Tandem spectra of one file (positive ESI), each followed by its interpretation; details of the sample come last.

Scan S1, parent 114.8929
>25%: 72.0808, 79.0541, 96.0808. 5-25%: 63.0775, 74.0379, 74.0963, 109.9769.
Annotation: No confident match or formula. It comes off at 84 s.

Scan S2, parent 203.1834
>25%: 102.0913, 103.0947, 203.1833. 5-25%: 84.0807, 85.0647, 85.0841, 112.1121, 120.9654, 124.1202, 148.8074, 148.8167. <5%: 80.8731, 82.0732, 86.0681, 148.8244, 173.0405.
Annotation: [M+H]+ of C11H23NO2, probably 4-Hydroxy-1-(2-hydroxyethyl)-2,2,6,6-tetramethylpiperidine, CC1(C)CC(O)CC(C)(C)N1CCO. Likely class: Piperidines. What was isolated is the M+1 isotope of that ion. It comes off at 84 s.

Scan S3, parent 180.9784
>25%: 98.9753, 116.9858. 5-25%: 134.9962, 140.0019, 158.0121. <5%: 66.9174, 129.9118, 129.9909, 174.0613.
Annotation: Likely inorganic or metal-containing ion. It comes off at 85 s.

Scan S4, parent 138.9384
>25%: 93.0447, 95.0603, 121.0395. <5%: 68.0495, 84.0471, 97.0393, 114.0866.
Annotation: Not annotated. It comes off at 85 s.

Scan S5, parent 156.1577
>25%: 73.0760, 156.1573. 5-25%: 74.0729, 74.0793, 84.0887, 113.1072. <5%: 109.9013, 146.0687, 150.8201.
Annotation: Composition C9H19N2+; not identified further. What was isolated is the M+1 isotope of that ion. It comes off at 101 s.

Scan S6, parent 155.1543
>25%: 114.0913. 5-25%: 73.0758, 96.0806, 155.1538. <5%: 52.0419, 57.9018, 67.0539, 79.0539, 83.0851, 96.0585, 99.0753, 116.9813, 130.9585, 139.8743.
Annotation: Composition C9H19N2+; not identified further. This scan alone may not settle the call. Some main peaks are unassigned, so the spectrum may be mixed. It comes off at 105 s.

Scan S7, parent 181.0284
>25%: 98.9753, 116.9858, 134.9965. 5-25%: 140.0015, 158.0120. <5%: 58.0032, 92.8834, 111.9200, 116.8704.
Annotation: Likely calcium adduct ion: CaC6H9N2O2+. It comes off at 118 s.

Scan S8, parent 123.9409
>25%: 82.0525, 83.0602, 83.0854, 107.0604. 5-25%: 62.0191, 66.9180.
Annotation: Unassigned. It comes off at 121 s.

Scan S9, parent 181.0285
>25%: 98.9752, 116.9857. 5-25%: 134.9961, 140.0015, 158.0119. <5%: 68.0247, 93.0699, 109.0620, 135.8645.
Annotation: Likely inorganic or metal-containing ion. It comes off at 138 s.

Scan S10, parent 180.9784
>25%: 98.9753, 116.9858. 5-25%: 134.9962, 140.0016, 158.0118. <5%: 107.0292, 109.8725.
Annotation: Likely inorganic or metal-containing ion. It comes off at 141 s.

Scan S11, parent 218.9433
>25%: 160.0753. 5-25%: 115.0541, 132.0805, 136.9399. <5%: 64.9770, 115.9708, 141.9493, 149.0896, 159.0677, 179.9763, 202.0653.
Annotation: No confident match or formula. It comes off at 142 s.

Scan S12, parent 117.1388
>25%: 72.0808 [C4H10N+ (loss of C2H7N)]. 5-25%: 51.5643, 53.3322, 70.0650, 71.4049, 72.0442, 82.5409, 114.2341. <5%: 52.7899.
Annotation: [M+H]+ of C6H16N2, probably Tetramethylethylenediamine, CN(C)CCN(C)C. Likely class: Organonitrogen compounds. It comes off at 167 s.
Structure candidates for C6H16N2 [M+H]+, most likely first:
- 79% Tetramethylethylenediamine, CN(C)CCN(C)C
- 4% N,N'-Diethylethylenediamine, CCNCCNCC
- 17% other

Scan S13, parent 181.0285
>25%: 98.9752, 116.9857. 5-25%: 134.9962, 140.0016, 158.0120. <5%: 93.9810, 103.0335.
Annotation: Likely calcium adduct ion: CaC6H9N2O2+. It comes off at 175 s.

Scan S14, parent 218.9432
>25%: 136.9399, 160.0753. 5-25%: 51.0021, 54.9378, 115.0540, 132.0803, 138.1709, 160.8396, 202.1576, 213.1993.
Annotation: Unknown. It comes off at 177 s.

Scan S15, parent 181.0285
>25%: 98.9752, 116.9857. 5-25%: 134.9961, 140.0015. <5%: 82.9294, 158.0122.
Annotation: Likely calcium adduct ion: CaC6H9N2O2+. It comes off at 196 s.

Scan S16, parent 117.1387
>25%: 72.0808 [C4H10N+ (loss of C2H7N)]. 5-25%: 54.9048, 70.0648, 72.0443, 109.0846. <5%: 109.8618.
Annotation: [M+H]+ of C6H16N2, probably Tetramethylethylenediamine, CN(C)CCN(C)C. Likely class: Organonitrogen compounds. It comes off at 203 s.
Structure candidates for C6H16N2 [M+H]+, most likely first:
- 79% Tetramethylethylenediamine, CN(C)CCN(C)C
- 4% N,N'-Diethylethylenediamine, CCNCCNCC
- 17% other

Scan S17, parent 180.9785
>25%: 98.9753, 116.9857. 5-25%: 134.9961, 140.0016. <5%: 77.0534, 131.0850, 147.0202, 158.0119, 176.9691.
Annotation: Likely inorganic or metal-containing ion. It comes off at 219 s.

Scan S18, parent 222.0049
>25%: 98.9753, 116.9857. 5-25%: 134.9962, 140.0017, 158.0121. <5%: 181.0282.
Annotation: Likely calcium adduct ion: CaC6H9NO4Na+. It comes off at 226 s.

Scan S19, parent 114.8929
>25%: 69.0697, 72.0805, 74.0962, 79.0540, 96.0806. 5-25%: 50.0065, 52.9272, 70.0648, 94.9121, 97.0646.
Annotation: Unknown. It comes off at 245 s.

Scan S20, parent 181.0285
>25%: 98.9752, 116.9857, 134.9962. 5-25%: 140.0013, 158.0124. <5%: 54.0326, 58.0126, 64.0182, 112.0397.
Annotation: Likely calcium adduct ion: CaC6H9N2O2+. It comes off at 253 s.

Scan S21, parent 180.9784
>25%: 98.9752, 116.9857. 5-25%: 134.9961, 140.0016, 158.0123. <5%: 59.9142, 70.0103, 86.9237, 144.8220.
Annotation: Likely inorganic or metal-containing ion. It comes off at 256 s.

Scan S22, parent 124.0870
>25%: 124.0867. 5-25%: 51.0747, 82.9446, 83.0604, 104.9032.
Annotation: Composition C6H10N3+; not identified further. It comes off at 268 s.

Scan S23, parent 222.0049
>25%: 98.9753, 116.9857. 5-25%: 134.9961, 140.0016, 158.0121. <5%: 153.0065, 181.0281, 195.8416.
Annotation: Likely calcium adduct ion: CaC6H9NO4Na+. It comes off at 272 s.

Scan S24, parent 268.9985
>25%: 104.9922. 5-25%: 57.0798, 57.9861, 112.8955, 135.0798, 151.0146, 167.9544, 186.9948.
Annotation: Likely salt cluster ion: C6H9O6Na4+. This scan alone may not settle the call. It comes off at 285 s.

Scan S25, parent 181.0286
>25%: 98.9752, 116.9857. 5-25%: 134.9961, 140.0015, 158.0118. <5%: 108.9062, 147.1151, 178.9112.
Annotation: Likely calcium adduct ion: CaC6H9N2O2+. It comes off at 290 s.

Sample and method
Acquired on: Thermo Fusion
Method: positive ion mode
Run type: standard
Material: metabolite standards
Data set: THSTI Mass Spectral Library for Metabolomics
Tags: metabolomics, standards
